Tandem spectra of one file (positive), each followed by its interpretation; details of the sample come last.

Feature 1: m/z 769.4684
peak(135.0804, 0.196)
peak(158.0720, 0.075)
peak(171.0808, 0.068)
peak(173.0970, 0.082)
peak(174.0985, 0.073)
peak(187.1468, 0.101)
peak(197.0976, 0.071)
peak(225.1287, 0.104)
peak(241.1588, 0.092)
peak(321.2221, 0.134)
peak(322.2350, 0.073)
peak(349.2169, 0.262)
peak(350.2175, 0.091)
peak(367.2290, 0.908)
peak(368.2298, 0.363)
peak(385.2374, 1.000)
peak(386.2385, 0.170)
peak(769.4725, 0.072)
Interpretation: Best ion formula, uncertain: C48H65O8+. Eluted at 4.6 min.
Assigned peaks: m/z 769.4725 precursor; m/z 385.2374 C24H33O4+; m/z 349.2169 C24H29O2+; m/z 321.2221 C23H29O+; m/z 241.1588 C17H21O+; m/z 187.1468 C14H19+; m/z 171.0808 C12H11O+; m/z 135.0804 C9H11O+

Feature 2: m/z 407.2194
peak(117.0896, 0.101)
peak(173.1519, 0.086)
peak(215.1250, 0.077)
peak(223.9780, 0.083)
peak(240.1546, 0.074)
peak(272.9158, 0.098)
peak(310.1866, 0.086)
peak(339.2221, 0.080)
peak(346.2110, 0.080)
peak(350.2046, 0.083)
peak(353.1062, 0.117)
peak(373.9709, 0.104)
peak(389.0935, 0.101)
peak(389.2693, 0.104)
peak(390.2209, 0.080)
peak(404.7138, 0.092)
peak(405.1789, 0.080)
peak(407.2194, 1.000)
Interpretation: Best ion formula, uncertain: C24H32NaO4+. This scan alone may not settle the call. Eluted at 4.6 min.

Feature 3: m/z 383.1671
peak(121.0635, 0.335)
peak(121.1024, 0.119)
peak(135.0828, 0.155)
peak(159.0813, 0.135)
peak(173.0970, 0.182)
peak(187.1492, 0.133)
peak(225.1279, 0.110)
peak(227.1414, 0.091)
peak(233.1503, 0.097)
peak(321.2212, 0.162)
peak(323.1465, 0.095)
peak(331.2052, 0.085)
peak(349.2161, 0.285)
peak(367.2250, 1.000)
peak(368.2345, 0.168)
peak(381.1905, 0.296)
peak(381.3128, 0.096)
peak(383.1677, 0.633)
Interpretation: Best ion formula, uncertain: C17H28NaO8+. This scan alone may not settle the call. Much of the strong signal is not assigned to this ion. Eluted at 4.6 min.

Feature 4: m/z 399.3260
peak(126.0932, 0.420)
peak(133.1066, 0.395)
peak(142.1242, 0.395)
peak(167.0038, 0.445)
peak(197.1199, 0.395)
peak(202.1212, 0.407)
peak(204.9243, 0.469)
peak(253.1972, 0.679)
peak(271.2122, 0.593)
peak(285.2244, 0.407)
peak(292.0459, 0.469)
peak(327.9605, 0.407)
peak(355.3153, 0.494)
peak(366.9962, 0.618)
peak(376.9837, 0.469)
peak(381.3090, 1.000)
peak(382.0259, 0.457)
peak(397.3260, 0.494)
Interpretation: Best ion formula, uncertain: C27H43O2+. Eluted at 4.6 min.

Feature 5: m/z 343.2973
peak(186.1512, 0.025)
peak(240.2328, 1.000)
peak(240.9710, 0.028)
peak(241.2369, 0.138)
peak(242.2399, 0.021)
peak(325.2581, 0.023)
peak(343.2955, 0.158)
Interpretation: The ion is C19H39N2O3+. Likely class: Carboxylic acids and derivatives. This scan alone may not settle the call. Eluted at 4.6 min.
Assigned peaks: m/z 343.2955 precursor; m/z 240.2328 C15H30NO+ loss of C4H9NO2

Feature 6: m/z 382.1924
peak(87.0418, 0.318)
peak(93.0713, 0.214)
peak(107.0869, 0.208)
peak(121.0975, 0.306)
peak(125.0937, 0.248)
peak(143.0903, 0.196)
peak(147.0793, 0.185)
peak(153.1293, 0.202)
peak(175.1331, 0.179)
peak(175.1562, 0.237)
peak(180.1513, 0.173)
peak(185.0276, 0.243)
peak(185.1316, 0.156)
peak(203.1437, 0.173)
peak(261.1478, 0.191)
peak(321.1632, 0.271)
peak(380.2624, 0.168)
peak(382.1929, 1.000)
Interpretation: Best ion formula, uncertain: C22H25FN3O2+. This scan alone may not settle the call. Eluted at 4.6 min.

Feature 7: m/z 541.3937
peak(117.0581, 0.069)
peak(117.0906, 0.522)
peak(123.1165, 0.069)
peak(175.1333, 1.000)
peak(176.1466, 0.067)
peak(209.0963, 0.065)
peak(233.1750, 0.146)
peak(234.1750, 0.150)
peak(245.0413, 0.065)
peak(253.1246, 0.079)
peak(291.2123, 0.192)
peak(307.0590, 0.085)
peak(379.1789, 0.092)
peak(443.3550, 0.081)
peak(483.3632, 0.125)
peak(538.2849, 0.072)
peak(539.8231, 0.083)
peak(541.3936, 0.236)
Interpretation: Likely PPG (9), CC(O)COC(C)COC(C)COC(C)COC(C)COC(C)COC(C)COC(C)COC(C)CO (C27H56O10, [M+H]+). Likely class: Organooxygen compounds. Eluted at 4.7 min.
Assigned peaks: m/z 541.3936 precursor; m/z 233.1750 C12H25O4+; m/z 209.0963 C15H13O+; m/z 175.1333 C9H19O3+; m/z 123.1165 C9H15+; m/z 117.0906 C6H13O2+
Possible structures for C27H56O10 [M+H]+ (probability): PPG (9), CC(O)COC(C)COC(C)COC(C)COC(C)COC(C)COC(C)COC(C)COC(C)CO: 83%; something else: 17%

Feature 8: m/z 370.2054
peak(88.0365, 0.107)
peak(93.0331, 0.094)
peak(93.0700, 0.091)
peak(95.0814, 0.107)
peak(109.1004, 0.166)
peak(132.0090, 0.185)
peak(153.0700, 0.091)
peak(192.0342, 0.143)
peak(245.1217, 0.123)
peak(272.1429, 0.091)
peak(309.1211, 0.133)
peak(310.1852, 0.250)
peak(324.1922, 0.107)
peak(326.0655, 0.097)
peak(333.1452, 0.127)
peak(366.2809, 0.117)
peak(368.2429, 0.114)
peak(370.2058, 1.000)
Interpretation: Best ion formula, uncertain: C19H32NO4S+. This scan alone may not settle the call. Eluted at 4.7 min.

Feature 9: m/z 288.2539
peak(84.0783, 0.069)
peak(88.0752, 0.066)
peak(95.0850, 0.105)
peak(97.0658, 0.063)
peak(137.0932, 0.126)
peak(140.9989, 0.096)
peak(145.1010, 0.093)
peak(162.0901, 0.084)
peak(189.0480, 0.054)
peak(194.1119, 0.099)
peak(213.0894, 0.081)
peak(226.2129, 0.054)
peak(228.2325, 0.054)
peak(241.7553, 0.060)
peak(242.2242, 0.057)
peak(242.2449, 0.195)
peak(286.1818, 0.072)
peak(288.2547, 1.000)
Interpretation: Best ion formula, uncertain: C16H34NO3+. Eluted at 4.7 min.

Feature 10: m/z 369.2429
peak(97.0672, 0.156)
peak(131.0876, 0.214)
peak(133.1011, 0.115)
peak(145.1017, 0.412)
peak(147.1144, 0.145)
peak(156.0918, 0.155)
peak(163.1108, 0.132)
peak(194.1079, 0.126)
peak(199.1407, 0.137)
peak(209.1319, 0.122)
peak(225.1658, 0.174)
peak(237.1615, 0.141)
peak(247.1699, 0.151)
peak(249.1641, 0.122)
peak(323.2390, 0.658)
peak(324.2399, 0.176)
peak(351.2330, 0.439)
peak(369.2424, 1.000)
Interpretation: The ion is C24H33O3+. Eluted at 4.7 min.

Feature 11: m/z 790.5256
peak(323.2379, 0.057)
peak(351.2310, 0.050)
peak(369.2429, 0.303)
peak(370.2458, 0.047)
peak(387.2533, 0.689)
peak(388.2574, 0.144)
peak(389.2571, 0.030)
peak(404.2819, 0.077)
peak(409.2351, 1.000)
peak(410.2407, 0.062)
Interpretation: Best ion formula, uncertain: C48H72NO8+. Another ion of the same compound would help confirm this. Eluted at 4.7 min.
Assigned peaks: m/z 409.2351 C26H33O4+; m/z 387.2533 C24H35O4+; m/z 369.2429 C24H33O3+; m/z 351.2310 C24H31O2+; m/z 323.2379 C23H31O+

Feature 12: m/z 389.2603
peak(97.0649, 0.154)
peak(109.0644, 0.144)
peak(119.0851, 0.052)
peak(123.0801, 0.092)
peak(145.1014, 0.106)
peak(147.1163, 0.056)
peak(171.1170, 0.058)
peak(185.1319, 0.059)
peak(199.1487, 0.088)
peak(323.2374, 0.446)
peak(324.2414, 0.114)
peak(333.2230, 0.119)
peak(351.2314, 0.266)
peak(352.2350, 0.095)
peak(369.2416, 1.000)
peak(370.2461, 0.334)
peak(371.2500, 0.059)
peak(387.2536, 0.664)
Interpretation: Low-mass fragments fit 171.1170 C13H15+, 147.1163 C11H15+, 145.1014 C11H13+, 119.0851 C9H11+, 97.0649 C6H9O+. Eluted at 4.7 min.

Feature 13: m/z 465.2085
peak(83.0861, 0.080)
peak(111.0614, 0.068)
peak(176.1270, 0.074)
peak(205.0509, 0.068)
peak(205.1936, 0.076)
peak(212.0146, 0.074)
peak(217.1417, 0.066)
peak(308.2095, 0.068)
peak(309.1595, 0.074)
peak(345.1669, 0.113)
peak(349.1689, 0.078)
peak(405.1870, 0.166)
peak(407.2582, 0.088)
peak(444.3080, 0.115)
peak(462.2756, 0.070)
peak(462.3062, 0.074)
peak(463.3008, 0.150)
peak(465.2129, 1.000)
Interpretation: Losses from the precursor: C2H4O2 to 405.1870. Low-mass fragments fit 83.0861 C6H11+. Eluted at 4.8 min.

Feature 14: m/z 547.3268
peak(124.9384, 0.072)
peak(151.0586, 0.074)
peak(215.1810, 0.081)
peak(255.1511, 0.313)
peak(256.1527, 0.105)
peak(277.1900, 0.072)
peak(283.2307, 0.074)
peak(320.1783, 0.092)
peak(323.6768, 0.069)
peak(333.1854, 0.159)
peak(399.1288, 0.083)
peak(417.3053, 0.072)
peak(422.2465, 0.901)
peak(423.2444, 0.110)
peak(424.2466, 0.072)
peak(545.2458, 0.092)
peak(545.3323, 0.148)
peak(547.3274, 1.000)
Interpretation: Likely formula C32H42N4O4 ([M+H]+, ion C32H43N4O4+). Likely class: Tetrapyrroles and derivatives. This scan alone may not settle the call. Eluted at 4.8 min.
Assigned peaks: m/z 547.3274 precursor; m/z 424.2466 C26H34NO4+ loss of C6H9N3; m/z 423.2444 C29H31N2O+ loss of C3H12N2O3; m/z 422.2465 C30H32NO+ loss of C2H11N3O3; m/z 333.1854 C23H25O2+; m/z 320.1783 C22H24O2+•; m/z 277.1900 C16H25N2O2+

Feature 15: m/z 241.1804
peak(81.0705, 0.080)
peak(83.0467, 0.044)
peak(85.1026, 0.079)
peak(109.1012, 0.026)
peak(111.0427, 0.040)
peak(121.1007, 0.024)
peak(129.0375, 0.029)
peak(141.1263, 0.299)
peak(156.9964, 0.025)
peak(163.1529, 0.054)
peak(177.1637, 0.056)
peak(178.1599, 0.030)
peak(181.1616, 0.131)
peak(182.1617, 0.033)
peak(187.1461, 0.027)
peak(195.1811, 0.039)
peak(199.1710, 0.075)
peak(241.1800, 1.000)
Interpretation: The ion is C14H25O3+. This scan alone may not settle the call. Eluted at 4.8 min.

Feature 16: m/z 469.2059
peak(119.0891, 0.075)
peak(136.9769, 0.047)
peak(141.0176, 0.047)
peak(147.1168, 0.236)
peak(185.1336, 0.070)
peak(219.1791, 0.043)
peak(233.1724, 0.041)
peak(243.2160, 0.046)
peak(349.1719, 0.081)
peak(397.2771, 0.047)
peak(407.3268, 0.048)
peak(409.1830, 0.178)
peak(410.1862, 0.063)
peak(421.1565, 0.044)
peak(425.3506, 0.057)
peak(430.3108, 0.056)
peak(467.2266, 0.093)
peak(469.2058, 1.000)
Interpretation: Best ion formula, uncertain: C21H34NaO10+. This scan alone may not settle the call. Eluted at 4.9 min.

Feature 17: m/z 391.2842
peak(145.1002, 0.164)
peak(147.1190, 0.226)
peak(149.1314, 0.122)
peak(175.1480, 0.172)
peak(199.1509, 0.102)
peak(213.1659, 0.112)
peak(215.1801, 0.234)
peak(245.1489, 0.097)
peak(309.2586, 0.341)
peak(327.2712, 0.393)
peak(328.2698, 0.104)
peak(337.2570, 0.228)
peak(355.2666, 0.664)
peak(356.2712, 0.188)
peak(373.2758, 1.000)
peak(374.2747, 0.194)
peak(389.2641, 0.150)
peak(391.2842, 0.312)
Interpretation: The ion is C24H39O4+. This scan alone may not settle the call. Eluted at 4.9 min.

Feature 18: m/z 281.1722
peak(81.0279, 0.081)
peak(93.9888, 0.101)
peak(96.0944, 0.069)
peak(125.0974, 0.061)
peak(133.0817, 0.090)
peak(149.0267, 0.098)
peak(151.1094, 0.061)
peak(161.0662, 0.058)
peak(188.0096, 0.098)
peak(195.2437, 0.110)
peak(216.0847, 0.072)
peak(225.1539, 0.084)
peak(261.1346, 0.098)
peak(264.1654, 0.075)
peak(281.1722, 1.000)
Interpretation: Best ion formula, uncertain: C14H26NaO4+. This scan alone may not settle the call. Eluted at 4.9 min.

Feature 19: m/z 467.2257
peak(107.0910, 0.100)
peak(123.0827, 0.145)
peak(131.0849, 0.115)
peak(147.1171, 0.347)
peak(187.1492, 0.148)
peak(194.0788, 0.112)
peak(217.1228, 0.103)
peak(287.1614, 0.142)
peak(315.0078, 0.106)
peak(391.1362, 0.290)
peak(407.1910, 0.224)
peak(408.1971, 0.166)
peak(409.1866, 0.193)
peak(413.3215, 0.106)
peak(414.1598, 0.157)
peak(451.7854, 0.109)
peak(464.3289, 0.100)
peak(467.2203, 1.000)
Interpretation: Losses from the precursor: C6H12O6 to 287.1614. Low-mass fragments fit 147.1171 C11H15+, 131.0849 C10H11+. Eluted at 4.9 min.

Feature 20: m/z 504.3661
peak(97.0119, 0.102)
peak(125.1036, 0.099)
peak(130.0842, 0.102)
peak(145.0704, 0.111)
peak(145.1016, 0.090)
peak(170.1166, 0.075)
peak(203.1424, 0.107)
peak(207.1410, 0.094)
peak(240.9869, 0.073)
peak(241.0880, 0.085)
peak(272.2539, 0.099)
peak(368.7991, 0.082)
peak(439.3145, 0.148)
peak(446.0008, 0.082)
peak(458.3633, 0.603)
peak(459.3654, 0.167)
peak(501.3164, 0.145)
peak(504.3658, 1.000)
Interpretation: Best ion formula, uncertain: C30H50NO5+. This scan alone may not settle the call. Eluted at 4.9 min.

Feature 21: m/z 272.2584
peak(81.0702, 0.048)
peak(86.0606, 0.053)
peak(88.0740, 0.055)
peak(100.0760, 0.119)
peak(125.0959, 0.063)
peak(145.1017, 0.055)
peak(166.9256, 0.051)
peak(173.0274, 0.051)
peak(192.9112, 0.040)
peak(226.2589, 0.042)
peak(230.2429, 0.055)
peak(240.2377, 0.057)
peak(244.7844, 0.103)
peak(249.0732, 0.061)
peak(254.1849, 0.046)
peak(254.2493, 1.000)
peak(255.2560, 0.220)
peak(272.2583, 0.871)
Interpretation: Best ion formula, uncertain: C16H34NO2+. This scan alone may not settle the call. Eluted at 4.9 min.

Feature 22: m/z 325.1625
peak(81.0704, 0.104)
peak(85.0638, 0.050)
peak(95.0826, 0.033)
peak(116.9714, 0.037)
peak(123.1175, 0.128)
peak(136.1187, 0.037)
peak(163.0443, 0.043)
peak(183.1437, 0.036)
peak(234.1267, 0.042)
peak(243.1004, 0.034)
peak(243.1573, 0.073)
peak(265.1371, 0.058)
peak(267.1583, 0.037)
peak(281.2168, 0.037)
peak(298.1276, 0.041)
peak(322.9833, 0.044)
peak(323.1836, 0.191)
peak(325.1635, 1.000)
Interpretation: Best ion formula, uncertain: C15H26NaO6+. This scan alone may not settle the call. Eluted at 5.0 min.

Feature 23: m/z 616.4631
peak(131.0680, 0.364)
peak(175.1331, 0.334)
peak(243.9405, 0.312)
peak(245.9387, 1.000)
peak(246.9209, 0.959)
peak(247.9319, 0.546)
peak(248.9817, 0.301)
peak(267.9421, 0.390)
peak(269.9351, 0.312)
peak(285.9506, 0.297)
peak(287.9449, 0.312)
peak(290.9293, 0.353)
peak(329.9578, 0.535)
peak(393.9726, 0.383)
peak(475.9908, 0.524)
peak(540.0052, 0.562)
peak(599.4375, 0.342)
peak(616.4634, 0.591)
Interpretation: Best ion formula, uncertain: C30H66NO11+. This scan alone may not settle the call. Much of the strong signal is not assigned to this ion. Eluted at 5.0 min.

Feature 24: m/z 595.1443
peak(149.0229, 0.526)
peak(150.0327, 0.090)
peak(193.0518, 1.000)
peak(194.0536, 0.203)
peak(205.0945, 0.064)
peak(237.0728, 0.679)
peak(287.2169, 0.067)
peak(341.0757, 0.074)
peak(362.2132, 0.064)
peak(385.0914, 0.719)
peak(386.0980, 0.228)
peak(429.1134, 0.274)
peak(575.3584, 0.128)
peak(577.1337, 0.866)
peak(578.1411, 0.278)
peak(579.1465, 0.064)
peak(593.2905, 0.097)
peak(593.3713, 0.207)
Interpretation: Likely formula C30H26O13 ([M+H]+, ion C30H27O13+). This scan alone may not settle the call. Eluted at 5.0 min.
Assigned peaks: m/z 578.1411 C30H26O12+•; m/z 577.1337 C30H25O12+ loss of H2O; m/z 429.1134 C29H17O4+ loss of CH10O9; m/z 386.0980 C20H18O8+•; m/z 385.0914 C20H17O8+; m/z 149.0229 C8H5O3+
Possible structures for C30H26O13 [M+H]+ (probability): O=C(O)c1ccc(C(=O)OCCOC(=O)c2ccc(C(=O)OCCOC(=O)c3ccc(C(=O)OCCO)cc3)cc2)cc1: 39%; O=C(O)c1ccc(C(=O)OCCOCCOCCOC(=O)c2ccc(C(=O)OC(=O)c3cccc(C(=O)O)c3)cc2)cc1: 3%; something else: 58%

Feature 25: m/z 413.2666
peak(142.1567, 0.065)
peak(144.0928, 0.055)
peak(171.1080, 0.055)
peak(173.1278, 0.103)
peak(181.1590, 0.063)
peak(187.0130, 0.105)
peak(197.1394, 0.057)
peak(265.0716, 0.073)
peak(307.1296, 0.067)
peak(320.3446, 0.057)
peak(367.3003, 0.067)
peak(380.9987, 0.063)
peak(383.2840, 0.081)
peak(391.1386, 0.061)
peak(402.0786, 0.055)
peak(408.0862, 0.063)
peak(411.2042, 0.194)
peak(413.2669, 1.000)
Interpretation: Best ion formula, uncertain: C24H38NaO4+. This scan alone may not settle the call. Eluted at 5.1 min.

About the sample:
Organism: Homo sapiens
Instrument: maXis impact HD
Study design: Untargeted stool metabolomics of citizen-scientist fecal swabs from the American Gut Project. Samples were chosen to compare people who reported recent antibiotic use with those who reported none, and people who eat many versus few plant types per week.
Extract: 90% ethanol-water
Method: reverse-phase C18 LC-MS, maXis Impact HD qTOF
Material: stool (fecal swab)
Project: American Gut Phase 1 - Metabolomics
Tags: human, stool, fecal, metabolome
